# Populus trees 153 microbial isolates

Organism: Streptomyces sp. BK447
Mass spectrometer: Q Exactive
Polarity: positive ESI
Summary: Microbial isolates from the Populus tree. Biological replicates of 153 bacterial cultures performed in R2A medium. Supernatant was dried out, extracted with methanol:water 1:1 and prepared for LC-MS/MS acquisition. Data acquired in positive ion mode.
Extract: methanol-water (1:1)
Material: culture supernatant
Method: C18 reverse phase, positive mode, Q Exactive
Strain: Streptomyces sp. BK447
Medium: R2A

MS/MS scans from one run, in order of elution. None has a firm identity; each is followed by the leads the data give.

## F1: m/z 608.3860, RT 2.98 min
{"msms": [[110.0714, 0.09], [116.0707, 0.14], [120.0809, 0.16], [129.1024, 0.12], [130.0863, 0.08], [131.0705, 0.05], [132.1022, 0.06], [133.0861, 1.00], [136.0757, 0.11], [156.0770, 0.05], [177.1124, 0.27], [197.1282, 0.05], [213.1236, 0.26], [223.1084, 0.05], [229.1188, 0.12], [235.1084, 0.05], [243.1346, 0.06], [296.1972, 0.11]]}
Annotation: Likely HO-PEG13-OH, OCCOCCOCCOCCOCCOCCOCCOCCOCCOCCOCCOCCOCCO (C26H54O14, [M+NH4]+). This scan alone may not settle the call. (p = 0.78).
Fragment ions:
131.0705: C6H11O3+
133.0861: C6H13O3+
177.1124: C8H17O4+
Possible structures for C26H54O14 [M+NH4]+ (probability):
HO-PEG13-OH, OCCOCCOCCOCCOCCOCCOCCOCCOCCOCCOCCOCCOCCO 0.78
other 0.22

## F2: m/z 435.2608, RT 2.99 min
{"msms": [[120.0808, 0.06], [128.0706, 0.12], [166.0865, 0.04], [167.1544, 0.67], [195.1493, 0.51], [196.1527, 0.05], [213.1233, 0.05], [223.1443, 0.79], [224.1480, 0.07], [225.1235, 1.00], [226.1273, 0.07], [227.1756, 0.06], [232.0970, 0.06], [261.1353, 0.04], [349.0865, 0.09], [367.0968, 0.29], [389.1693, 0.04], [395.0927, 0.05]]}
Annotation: C22H35N4O5+; most likely C22H34N4O5 as [M+H]+. No structure assigned. (p = 0.80).
Fragment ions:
128.0706: C6H10NO2+
166.0865: C9H12NO2+
167.1544: C10H19N2+
195.1493: C11H19N2O+
213.1233: C10H17N2O3+
223.1443: C12H19N2O2+
225.1235: C11H17N2O3+
227.1756: C12H23N2O2+
232.0970: C13H14NO3+
261.1353: C13H17N4O2+

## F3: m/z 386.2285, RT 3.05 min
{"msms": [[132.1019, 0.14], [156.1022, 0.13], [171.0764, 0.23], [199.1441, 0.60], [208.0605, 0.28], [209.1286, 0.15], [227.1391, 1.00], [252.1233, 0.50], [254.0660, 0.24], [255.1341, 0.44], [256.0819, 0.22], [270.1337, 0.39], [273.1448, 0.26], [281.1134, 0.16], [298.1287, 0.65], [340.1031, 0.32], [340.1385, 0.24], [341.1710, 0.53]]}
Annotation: Best ion formula, uncertain: C18H32N3O6+. (p = 0.60).
Fragment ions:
132.1019: C6H14NO2+
156.1022: C8H14NO2+
171.0764: C7H11N2O3+
199.1441: C10H19N2O2+
208.0605: C10H10NO4+
209.1286: C11H17N2O2+
227.1391: C11H19N2O3+
252.1233: C13H18NO4+
255.1341: C12H19N2O4+
256.0819: C11H14NO6+
270.1337: C13H20NO5+
273.1448: C12H21N2O5+
298.1287: C14H20NO6+ loss of C4H12N2
341.1710: C16H25N2O6+ loss of C2H7N

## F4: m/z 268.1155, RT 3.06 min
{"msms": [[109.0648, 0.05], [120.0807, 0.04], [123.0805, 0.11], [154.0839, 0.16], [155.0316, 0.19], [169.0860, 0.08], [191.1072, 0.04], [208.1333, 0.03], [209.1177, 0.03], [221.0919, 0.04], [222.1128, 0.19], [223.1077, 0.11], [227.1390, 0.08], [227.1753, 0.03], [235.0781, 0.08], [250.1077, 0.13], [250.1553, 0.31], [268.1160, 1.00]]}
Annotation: Ion formula C11H19NNaO5+; adduct and structure open. This scan alone may not settle the call.

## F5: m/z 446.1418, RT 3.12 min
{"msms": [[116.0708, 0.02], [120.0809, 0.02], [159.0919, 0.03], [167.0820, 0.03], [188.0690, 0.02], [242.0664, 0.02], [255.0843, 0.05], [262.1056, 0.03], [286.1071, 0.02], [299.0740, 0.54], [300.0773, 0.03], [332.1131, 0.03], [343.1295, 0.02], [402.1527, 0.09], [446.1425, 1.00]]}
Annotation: C20H25NNaO9+; most likely C20H25NO9 as [M+Na]+. No structure assigned. This scan alone may not settle the call. (p = 0.75).
Fragment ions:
242.0664: C10H12NO6+
255.0843: C10H16NaO6+
262.1056: C12H17NNaO4+
299.0740: C11H16NaO8+
332.1131: C17H18NO6+
402.1527: C19H25NNaO7+ loss of CO2
446.1425: C20H25NNaO9+ (precursor)

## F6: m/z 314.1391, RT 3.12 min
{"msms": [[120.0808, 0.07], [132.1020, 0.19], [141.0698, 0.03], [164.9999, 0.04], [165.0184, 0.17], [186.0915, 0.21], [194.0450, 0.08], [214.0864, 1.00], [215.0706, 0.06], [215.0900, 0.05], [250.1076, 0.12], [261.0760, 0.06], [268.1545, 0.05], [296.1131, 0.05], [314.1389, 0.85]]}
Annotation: Best ion formula, uncertain: C18H20NO4+. (p = 0.82).
Fragment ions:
132.1020: C6H14NO2+
165.0184: C8H5O4+
186.0915: C12H12NO+
194.0450: C9H8NO4+
214.0864: C13H12NO2+
215.0706: C13H11O3+ loss of C5H9NO
250.1076: C13H16NO4+ loss of C5H4
314.1389: C18H20NO4+ (precursor)

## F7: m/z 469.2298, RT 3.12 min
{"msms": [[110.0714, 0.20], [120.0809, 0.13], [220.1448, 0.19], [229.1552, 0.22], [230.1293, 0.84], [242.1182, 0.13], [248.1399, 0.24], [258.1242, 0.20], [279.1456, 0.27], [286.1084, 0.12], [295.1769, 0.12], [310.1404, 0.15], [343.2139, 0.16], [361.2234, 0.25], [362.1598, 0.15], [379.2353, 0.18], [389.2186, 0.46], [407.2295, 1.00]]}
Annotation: Fragments with one fitting formula: 110.0714 C5H8N3+.

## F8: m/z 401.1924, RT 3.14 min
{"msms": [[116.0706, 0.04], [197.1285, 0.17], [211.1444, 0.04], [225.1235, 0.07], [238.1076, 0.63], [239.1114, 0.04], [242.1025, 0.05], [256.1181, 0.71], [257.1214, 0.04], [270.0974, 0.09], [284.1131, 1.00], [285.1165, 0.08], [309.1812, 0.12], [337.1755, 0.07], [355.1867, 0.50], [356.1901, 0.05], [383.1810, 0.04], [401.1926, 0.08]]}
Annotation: C18H29N2O8+; most likely C18H28N2O8 as [M+H]+. No structure assigned. This scan alone may not settle the call. (p = 0.84).
Fragment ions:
116.0706: C5H10NO2+
197.1285: C10H17N2O2+
211.1444: C11H19N2O2+
225.1235: C11H17N2O3+
238.1076: C12H16NO4+
242.1025: C11H16NO5+
256.1181: C12H18NO5+
270.0974: C12H16NO6+
284.1131: C13H18NO6+
309.1812: C16H25N2O4+ loss of C2H4O4
337.1755: C17H25N2O5+ loss of CH2O2 + H2O
355.1867: C17H27N2O6+ loss of CH2O2
401.1926: C18H29N2O8+ (precursor)

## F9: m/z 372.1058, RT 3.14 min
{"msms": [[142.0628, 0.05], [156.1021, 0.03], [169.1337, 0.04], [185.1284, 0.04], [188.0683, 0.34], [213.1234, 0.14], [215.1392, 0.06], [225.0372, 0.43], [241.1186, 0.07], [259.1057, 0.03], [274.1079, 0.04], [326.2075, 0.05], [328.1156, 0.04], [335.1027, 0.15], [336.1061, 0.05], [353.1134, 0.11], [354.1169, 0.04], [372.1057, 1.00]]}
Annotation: Best ion formula, uncertain: C17H19NNaO7+. This ion alone may not settle the call. (p = 0.84).
Fragment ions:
142.0628: C8H9NNa+
156.1021: C8H14NO2+
188.0683: C9H11NNaO2+
225.0372: C8H10NaO6+
274.1079: C15H16NO4+ loss of C2H3NaO3
328.1156: C16H19NNaO5+ loss of CO2
372.1057: C17H19NNaO7+ (precursor)

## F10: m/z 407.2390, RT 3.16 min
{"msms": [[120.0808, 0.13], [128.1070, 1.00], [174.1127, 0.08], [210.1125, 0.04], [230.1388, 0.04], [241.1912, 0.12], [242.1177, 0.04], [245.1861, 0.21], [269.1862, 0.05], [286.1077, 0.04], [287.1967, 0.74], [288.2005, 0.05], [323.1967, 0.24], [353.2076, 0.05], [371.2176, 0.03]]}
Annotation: C18H35N2O8+; most likely C18H34N2O8 as [M+H]+. No structure assigned. (p = 0.87).
Fragment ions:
128.1070: C7H14NO+
174.1127: C8H16NO3+
210.1125: C11H16NO3+
230.1388: C11H20NO4+
241.1912: C13H25N2O2+
245.1861: C12H25N2O3+
269.1862: C14H25N2O3+
287.1967: C14H27N2O4+
323.1967: C17H27N2O4+ loss of CH8O4
353.2076: C18H29N2O5+ loss of 3 H2O

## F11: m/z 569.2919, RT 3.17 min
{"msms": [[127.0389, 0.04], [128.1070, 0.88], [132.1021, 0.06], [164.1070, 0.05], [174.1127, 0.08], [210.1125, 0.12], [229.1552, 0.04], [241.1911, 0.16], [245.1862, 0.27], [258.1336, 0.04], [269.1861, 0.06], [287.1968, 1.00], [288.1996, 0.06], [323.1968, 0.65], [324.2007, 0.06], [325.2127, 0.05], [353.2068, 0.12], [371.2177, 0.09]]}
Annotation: Mass differences fit C12H20O10 to 245.1862. Fragments with one fitting formula: 174.1127 C8H16NO3+, 164.1070 C10H14NO+, 132.1021 C6H14NO2+, 128.1070 C7H14NO+.

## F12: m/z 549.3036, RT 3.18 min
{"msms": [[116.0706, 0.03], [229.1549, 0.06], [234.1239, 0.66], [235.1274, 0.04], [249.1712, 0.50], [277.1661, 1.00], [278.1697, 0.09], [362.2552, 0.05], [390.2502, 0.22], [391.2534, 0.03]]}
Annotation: Best ion formula, uncertain: C26H41N6O7+. This scan alone may not settle the call. (p = 0.74).
Fragment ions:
229.1549: C11H21N2O3+
234.1239: C12H16N3O2+
249.1712: C13H21N4O+
277.1661: C14H21N4O2+
362.2552: C19H32N5O2+

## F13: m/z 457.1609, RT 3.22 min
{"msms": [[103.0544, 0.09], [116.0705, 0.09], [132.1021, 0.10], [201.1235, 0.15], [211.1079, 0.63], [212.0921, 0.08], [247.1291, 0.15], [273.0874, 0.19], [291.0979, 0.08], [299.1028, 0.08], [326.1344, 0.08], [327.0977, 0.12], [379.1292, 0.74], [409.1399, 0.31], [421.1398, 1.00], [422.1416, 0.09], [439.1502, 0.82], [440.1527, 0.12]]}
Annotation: Ranked ion formulas (unconfirmed): C23H25N2O8+ (86% of fragment height). Top candidate: [M+H]+ of C23H24N2O8. Assuming C23H25N2O8+: main product ions: 439.1502 C23H23N2O7+, 421.1398 C23H21N2O6+, 409.1399 C22H21N2O6+, 379.1292 C21H19N2O5+, 327.0977 C17H15N2O5+, 299.1028 C16H15N2O4+, 291.0979 C14H15N2O5+, 273.0874 C14H13N2O4+, 212.0921 C10H14NO4+, 211.1079 C10H15N2O3+, 201.1235 C9H17N2O3+, 132.1021 C6H14NO2+, 116.0705 C5H10NO2+, 103.0544 C8H7+. Mass differences fit H2O to 439.1502, 2 H2O to 421.1398.

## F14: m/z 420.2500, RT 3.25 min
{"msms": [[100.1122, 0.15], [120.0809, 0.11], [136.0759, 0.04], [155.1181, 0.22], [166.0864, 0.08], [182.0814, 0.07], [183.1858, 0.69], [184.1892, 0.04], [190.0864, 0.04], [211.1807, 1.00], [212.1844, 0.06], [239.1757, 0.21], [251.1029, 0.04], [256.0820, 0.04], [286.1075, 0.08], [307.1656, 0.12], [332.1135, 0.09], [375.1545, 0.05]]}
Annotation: Best ion formula, uncertain: C22H34N3O5+. (p = 0.64).
Fragment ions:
100.1122: C6H14N+
155.1181: C8H15N2O+
166.0864: C9H12NO2+
182.0814: C9H12NO3+
183.1858: C11H23N2+
211.1807: C12H23N2O+
239.1757: C13H23N2O2+
307.1656: C16H23N2O4+

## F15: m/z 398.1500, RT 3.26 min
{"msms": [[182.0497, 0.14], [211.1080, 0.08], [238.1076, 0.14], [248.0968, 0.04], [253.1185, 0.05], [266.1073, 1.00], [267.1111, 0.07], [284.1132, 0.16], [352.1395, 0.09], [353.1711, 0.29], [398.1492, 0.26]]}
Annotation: Tentatively 2-Methylthioribosyl-trans-zeatin, CSc1nc(NCC=C(C)CO)c2ncn(C3OC(CO)C(O)C3O)c2n1 (C16H23N5O5S, [M+H]+). This scan alone may not settle the call. (p = 0.64).
Fragment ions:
182.0497: C6H8N5S+
211.1080: C10H15N2O3+
238.1076: C12H16NO4+
253.1185: C12H17N2O4+
266.1073: C11H16N5OS+
398.1492: C16H24N5O5S+ (precursor)
Possible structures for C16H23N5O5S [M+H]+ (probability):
2-Methylthioribosyl-trans-zeatin, CSc1nc(NCC=C(C)CO)c2ncn(C3OC(CO)C(O)C3O)c2n1 0.64
other 0.36

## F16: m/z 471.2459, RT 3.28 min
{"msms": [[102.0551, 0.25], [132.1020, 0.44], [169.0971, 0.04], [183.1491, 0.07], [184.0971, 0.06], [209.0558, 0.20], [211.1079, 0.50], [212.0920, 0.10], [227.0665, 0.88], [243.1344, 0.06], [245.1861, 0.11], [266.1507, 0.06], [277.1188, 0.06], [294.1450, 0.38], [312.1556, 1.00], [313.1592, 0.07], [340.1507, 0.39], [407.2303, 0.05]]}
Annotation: Best ion formula, uncertain: C21H35N4O8+. (p = 0.58).
Fragment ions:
102.0551: C4H8NO2+
132.1020: C6H14NO2+
169.0971: C8H13N2O2+
183.1491: C10H19N2O+
184.0971: C9H14NO3+
209.0558: C9H9N2O4+
211.1079: C10H15N2O3+
212.0920: C10H14NO4+
227.0665: C9H11N2O5+
243.1344: C11H19N2O4+
245.1861: C12H25N2O3+
266.1507: C13H20N3O3+
277.1188: C14H17N2O4+
294.1450: C14H20N3O4+
312.1556: C14H22N3O5+
340.1507: C15H22N3O6+
407.2303: C20H31N4O5+ loss of CH2O2 + H2O

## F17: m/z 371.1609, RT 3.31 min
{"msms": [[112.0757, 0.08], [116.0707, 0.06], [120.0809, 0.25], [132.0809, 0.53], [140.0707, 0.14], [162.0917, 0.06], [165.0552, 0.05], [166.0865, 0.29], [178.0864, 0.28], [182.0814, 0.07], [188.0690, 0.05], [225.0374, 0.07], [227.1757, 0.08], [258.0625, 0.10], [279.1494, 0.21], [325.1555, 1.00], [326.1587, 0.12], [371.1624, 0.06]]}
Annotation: [M+H]+ of C20H22N2O5; a weak lead is O=C(CNC(Cc1ccccc1)C(=O)O)NC(Cc1ccccc1)C(=O)O or something close to it. Likely class: Carboxylic acids and derivatives. (p = 0.56).
Fragment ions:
112.0757: C6H10NO+
116.0707: C5H10NO2+
132.0809: C9H10N+
140.0707: C7H10NO2+
162.0917: C10H12NO+
165.0552: C9H9O3+
166.0865: C9H12NO2+
178.0864: C10H12NO2+
182.0814: C9H12NO3+
279.1494: C18H19N2O+ loss of C2H4O4
325.1555: C19H21N2O3+ loss of CH2O2
371.1624: C20H23N2O5+ (precursor)
Possible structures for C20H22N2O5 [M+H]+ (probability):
O=C(CNC(Cc1ccccc1)C(=O)O)NC(Cc1ccccc1)C(=O)O 0.56
other 0.44

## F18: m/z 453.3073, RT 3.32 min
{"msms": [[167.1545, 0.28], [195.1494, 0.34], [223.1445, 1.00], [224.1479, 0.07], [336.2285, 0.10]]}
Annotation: C23H41N4O5+; most likely C23H40N4O5 as [M+H]+. No structure assigned. (p = 0.73).
Fragment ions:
167.1545: C10H19N2+
195.1494: C11H19N2O+
223.1445: C12H19N2O2+
336.2285: C18H30N3O3+

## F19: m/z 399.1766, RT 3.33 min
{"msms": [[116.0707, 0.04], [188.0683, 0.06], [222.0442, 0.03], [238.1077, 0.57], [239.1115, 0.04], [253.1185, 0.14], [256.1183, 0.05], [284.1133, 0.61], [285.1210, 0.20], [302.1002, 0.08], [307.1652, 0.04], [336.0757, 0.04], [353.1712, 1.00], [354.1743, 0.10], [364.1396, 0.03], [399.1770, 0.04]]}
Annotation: Best ion formula, uncertain: C18H27N2O8+. (p = 0.53).
Fragment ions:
238.1077: C12H16NO4+
253.1185: C12H17N2O4+
256.1183: C12H18NO5+
284.1133: C13H18NO6+
285.1210: C13H19NO6+•
353.1712: C17H25N2O6+ loss of CH2O2
399.1770: C18H27N2O8+ (precursor)

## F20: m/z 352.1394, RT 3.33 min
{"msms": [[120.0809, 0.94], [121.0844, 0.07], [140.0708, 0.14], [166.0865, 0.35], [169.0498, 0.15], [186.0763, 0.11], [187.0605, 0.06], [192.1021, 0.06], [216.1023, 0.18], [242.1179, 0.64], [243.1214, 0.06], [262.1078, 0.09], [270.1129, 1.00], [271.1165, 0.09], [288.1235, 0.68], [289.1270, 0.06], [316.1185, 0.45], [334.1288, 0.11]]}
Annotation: [M+H]+ of C17H21NO7; a weak lead is O=C(O)CCC(CCC(=O)NC(Cc1ccccc1)C(=O)O)C(=O)O or something close to it. Likely class: Carboxylic acids and derivatives. (p = 0.50).
Fragment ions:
140.0708: C7H10NO2+
166.0865: C9H12NO2+
169.0498: C8H9O4+
186.0763: C8H12NO4+
187.0605: C8H11O5+
192.1021: C11H14NO2+
216.1023: C13H14NO2+
242.1179: C15H16NO2+
262.1078: C14H16NO4+ loss of C3H6O3
270.1129: C16H16NO3+ loss of CH6O4
288.1235: C16H18NO4+ loss of CH2O2 + H2O
316.1185: C17H18NO5+ loss of 2 H2O
334.1288: C17H20NO6+ loss of H2O

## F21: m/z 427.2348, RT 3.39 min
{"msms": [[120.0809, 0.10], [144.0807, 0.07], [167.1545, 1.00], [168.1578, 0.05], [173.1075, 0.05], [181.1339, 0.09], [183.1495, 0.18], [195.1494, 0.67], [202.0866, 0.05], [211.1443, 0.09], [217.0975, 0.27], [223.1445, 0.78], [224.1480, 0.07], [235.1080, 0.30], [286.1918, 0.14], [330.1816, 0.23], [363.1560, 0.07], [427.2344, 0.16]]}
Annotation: Best ion formula, uncertain: C23H31N4O4+. (p = 0.65).
Fragment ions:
144.0807: C10H10N+
167.1545: C10H19N2+
173.1075: C11H13N2+
181.1339: C10H17N2O+
183.1495: C10H19N2O+
195.1494: C11H19N2O+
202.0866: C12H12NO2+
211.1443: C11H19N2O2+
217.0975: C12H13N2O2+
223.1445: C12H19N2O2+
235.1080: C12H15N2O3+
286.1918: C17H24N3O+
330.1816: C18H24N3O3+ loss of C5H7NO
427.2344: C23H31N4O4+ (precursor)

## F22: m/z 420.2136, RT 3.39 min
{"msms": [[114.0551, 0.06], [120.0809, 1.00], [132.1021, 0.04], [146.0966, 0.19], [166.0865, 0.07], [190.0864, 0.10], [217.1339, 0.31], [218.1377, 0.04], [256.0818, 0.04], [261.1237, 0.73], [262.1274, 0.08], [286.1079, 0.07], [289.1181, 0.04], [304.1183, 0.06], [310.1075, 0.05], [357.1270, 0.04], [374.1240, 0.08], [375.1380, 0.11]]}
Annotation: C21H30N3O6+; most likely C21H29N3O6 as [M+H]+. No structure assigned. (p = 0.86).
Fragment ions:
114.0551: C5H8NO2+
146.0966: C10H12N+
166.0865: C9H12NO2+
190.0864: C11H12NO2+
217.1339: C13H17N2O+
256.0818: C11H14NO6+
261.1237: C14H17N2O3+
286.1079: C16H16NO4+
289.1181: C15H17N2O4+
304.1183: C16H18NO5+
310.1075: C18H16NO4+

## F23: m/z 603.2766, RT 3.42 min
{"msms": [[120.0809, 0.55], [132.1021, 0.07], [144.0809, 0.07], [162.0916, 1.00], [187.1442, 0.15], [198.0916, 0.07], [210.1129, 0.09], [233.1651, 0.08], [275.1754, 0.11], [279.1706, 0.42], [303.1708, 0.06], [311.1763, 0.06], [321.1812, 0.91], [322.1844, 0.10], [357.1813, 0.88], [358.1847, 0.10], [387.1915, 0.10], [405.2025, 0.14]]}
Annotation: Best ion formula, uncertain: C27H43N2O13+. (p = 0.59).
Fragment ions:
132.1021: C6H14NO2+
144.0809: C10H10N+
162.0916: C10H12NO+
187.1442: C9H19N2O2+
198.0916: C13H12NO+
210.1129: C11H16NO3+
233.1651: C14H21N2O+
275.1754: C16H23N2O2+
279.1706: C15H23N2O3+
303.1708: C17H23N2O3+
311.1763: C19H23N2O2+
321.1812: C17H25N2O4+
405.2025: C21H29N2O6+

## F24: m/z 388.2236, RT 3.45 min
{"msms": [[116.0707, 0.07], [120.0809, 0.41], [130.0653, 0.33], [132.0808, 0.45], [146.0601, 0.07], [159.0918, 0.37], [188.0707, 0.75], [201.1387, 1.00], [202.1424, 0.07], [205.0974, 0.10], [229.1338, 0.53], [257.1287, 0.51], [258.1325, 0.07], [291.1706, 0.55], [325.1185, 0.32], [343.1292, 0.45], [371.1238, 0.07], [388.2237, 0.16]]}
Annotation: C21H30N3O4+; most likely C21H29N3O4 as [M+H]+. No structure assigned. (p = 0.81).
Fragment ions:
116.0707: C5H10NO2+
130.0653: C9H8N+
132.0808: C9H10N+
146.0601: C9H8NO+
159.0918: C10H11N2+
188.0707: C11H10NO2+
201.1387: C13H17N2+
205.0974: C11H13N2O2+
229.1338: C14H17N2O+
257.1287: C15H17N2O2+
291.1706: C16H23N2O3+ loss of C5H7NO
388.2237: C21H30N3O4+ (precursor)

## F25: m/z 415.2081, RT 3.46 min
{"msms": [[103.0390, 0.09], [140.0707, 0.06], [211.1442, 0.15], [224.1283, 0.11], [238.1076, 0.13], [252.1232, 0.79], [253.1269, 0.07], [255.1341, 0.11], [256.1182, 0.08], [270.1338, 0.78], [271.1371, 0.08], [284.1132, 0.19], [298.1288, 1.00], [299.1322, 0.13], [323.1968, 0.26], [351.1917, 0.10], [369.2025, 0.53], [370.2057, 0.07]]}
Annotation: C19H31N2O8+; most likely C19H30N2O8 as [M+H]+. No structure assigned. (p = 0.86).
Fragment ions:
103.0390: C4H7O3+
140.0707: C7H10NO2+
211.1442: C11H19N2O2+
224.1283: C12H18NO3+
238.1076: C12H16NO4+
252.1232: C13H18NO4+
255.1341: C12H19N2O4+
256.1182: C12H18NO5+
270.1338: C13H20NO5+
284.1132: C13H18NO6+
298.1288: C14H20NO6+
323.1968: C17H27N2O4+ loss of C2H4O4
351.1917: C18H27N2O5+ loss of CH2O2 + H2O
369.2025: C18H29N2O6+ loss of CH2O2
